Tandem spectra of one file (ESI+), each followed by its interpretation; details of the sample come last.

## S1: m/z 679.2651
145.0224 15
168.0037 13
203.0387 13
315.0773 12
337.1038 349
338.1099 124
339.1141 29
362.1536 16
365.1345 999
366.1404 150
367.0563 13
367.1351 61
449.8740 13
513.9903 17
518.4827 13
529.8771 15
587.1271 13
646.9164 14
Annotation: Tentative formulas, best first: C27H43N4O16+ (score 0.21, explains 78%). RT = 0.6 min

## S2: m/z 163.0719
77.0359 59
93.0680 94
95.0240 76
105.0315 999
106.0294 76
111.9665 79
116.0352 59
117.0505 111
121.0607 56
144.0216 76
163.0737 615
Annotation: No annotation. RT = 0.6 min

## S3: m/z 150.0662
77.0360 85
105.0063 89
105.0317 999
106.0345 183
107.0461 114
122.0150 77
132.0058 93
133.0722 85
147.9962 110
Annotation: The ion is C7H8N3O+. This scan alone may not settle the call. Confidence 0.92. RT = 0.8 min.
Peak formulas, by exact mass: 105.0317 C5H3N3+•; 107.0461 C5H5N3+•

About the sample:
Organism or sample type: Homo sapiens
MS platform: maXis
Material: feces
Data set: Danone fermentation study
Keywords: fecal, fermentation, fermented foods
Repository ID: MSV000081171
